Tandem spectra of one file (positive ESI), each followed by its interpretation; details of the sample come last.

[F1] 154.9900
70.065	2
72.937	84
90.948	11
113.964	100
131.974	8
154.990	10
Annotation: Reads as inorganic or metal-containing ion. RT 5.8 min.

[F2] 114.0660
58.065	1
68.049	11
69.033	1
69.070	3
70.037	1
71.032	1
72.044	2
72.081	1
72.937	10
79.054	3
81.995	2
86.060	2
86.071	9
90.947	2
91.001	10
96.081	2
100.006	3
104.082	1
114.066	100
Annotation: The ion is C4H8N3O+. A better scan would help confirm this. RT 5.8 min.

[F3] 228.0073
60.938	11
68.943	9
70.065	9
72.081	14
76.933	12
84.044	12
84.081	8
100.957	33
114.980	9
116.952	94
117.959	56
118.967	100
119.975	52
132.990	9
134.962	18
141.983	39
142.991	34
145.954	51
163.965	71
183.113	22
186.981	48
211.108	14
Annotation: Reads as inorganic or metal-containing ion. RT 5.8 min.

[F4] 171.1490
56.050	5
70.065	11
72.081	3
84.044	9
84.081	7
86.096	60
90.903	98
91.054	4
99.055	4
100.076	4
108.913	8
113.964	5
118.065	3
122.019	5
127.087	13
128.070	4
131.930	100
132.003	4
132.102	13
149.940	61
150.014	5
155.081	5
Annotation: The ion is C9H19N2O+. A better scan would help confirm this. Some main peaks are unassigned, so the spectrum may be mixed. RT 5.8 min.

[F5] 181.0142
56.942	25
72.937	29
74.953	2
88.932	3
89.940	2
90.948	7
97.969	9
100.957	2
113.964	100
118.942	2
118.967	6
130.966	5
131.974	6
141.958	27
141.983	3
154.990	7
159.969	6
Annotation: Reads as inorganic or metal-containing ion. RT 5.8 min.

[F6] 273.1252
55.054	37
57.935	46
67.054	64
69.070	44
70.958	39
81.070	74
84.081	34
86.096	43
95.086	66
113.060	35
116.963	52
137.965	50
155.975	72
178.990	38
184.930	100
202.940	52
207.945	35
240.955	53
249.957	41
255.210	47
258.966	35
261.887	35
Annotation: Reads as iron adduct ion (FeC11H25N2O2+). A better scan would help confirm this. RT 5.8 min.

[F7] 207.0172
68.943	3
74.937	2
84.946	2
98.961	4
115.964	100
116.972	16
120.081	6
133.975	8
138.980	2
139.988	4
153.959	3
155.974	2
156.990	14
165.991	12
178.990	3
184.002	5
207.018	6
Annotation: Reads as inorganic or metal-containing ion. RT 5.9 min.

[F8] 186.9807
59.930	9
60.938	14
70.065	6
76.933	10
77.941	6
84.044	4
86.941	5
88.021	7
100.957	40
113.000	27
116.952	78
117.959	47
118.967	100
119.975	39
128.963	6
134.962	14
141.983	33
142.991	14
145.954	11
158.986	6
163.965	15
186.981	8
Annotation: Reads as inorganic or metal-containing ion. RT 5.9 min.

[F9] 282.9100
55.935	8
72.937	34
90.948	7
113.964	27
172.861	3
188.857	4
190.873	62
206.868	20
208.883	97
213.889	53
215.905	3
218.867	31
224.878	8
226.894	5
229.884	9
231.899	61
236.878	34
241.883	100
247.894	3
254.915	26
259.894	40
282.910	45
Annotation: Reads as inorganic or metal-containing ion. RT 5.9 min.

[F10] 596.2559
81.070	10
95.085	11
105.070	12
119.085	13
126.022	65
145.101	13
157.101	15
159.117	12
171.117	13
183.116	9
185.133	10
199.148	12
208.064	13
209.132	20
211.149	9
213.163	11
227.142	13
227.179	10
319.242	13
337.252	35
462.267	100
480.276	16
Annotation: Ion formula probably C26H46NO10S2+. Class: Steroids and steroid derivatives. RT 5.9 min.
Annotated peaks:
337.252 C24H33O+
319.242 C24H31+
227.179 C17H23+
227.142 C16H19O+
213.163 C16H21+
211.149 C16H19+
209.132 C16H17+
208.064 C7H14NO4S+
199.148 C15H19+
185.133 C14H17+
183.116 C14H15+
171.117 C13H15+
159.117 C12H15+
157.101 C12H13+
145.101 C11H13+
126.022 C2H8NO3S+
119.085 C9H11+
105.070 C8H9+
95.085 C7H11+
81.070 C6H9+

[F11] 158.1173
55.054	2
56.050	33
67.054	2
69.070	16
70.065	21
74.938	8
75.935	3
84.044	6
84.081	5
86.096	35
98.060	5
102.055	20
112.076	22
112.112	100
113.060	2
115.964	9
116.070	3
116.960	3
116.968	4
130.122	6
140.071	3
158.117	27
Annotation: C8H16NO2+; most likely C8H15NO2 as [M+H]+. No structure assigned. RT 5.9 min.
Possible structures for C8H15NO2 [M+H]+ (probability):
2-(ethenylamino)-4-methylpentanoic acid, C=CNC(CC(C)C)C(=O)O (13%)
2-methyl-4-(2-methylpropyl)-1,3-oxazolidin-5-one, CC(C)CC1NC(C)OC1=O (4%)
not listed (83%)
Annotated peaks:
158.117 precursor
130.122 C7H16NO+
112.112 C7H14N+
112.076 C6H10NO+
102.055 C4H8NO2+
98.060 C5H8NO+
86.096 C5H12N+
84.081 C5H10N+
84.044 C4H6NO+
70.065 C4H8N+
69.070 C5H9+
56.050 C3H6N+

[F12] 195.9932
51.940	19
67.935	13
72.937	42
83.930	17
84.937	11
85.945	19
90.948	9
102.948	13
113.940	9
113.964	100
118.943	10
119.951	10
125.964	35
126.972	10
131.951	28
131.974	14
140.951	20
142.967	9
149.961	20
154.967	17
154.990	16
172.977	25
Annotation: Reads as inorganic or metal-containing ion. RT 5.9 min.

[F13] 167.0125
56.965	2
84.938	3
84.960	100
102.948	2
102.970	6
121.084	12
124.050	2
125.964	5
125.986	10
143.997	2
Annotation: Reads as inorganic or metal-containing ion. RT 5.9 min.

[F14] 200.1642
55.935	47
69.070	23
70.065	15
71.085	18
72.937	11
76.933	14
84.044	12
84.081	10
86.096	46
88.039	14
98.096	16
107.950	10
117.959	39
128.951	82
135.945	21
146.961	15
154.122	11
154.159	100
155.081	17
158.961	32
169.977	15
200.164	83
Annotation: The ion is C11H22NO2+. RT 5.9 min.

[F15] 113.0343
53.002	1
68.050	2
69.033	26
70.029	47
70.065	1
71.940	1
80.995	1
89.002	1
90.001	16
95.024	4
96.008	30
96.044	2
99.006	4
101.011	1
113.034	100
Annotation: [M+H]+ of C4H4N2O2; a weak lead is Uracil, O=c1cc[nH]c(=O)[nH]1 or something close to it. Class: Diazines. RT 5.9 min.
Possible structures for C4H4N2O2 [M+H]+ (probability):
Uracil, O=c1cc[nH]c(=O)[nH]1 (40%)
not listed (60%)
Annotated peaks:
113.034 precursor
96.008 C4H2NO2+
95.024 C4H3N2O+
70.029 C3H4NO+

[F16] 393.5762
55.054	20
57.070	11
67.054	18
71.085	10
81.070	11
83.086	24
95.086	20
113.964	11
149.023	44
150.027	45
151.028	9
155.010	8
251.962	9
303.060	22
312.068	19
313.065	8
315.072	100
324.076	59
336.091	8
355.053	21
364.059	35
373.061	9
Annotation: By mass alone: 95.086 C7H11+, 83.086 C6H11+, 81.070 C6H9+, 71.085 C5H11+, 67.054 C5H7+, 57.070 C4H9+, 55.054 C4H7+. RT 5.9 min.

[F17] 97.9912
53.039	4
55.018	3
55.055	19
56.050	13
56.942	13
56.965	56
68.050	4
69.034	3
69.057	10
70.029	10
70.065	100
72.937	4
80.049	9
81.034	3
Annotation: Not annotated. RT 5.9 min.

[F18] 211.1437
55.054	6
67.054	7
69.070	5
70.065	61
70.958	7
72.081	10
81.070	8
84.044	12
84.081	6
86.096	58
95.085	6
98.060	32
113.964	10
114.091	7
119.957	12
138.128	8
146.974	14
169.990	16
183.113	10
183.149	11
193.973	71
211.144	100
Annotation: The ion is C11H19N2O2+. Class: Carboxylic acids and derivatives. RT 6.0 min.
Annotated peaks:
211.144 precursor
183.149 C10H19N2O+
183.113 C9H15N2O2+
138.128 C9H16N+
114.091 C6H12NO+
98.060 C5H8NO+
95.085 C7H11+
86.096 C5H12N+
84.081 C5H10N+
84.044 C4H6NO+
81.070 C6H9+
72.081 C4H10N+
70.065 C4H8N+
69.070 C5H9+
67.054 C5H7+
55.054 C4H7+

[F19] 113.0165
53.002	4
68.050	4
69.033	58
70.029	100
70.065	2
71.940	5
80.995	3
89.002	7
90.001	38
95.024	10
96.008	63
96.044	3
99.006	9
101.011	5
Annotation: Unknown. RT 6.0 min.

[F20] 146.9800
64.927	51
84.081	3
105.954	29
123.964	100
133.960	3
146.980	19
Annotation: Reads as inorganic or metal-containing ion. RT 6.0 min.

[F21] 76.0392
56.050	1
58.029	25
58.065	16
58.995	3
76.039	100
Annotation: C2H6NO2+; most likely C2H5NO2 as [M+H]+. No structure assigned. Class: Carboxylic acids and derivatives. RT 6.0 min.
Possible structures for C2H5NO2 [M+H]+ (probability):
Glycine, NCC(=O)O (39%)
2-hydroxyacetamide, NC(=O)CO (3%)
not listed (58%)
Annotated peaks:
76.039 precursor
58.029 C2H4NO+

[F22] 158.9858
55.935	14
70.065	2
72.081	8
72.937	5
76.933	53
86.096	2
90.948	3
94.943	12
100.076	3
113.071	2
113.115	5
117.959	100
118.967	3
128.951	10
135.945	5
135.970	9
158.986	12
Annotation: Reads as chromium adduct ion (CrC3H6N3Na+). RT 6.1 min.

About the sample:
Sample origin: Mus musculus
MS platform: Q Exactive
Run details: treatment: uninfected control; distance from anus: 25 cm; material: small intestine tissue; health: healthy; method: C8 reverse phase, positive mode, Q Exactive ddMS2; setting: jejunum; time: 12 days post infection
Title: Mice GIMap Small-Intestine Positive
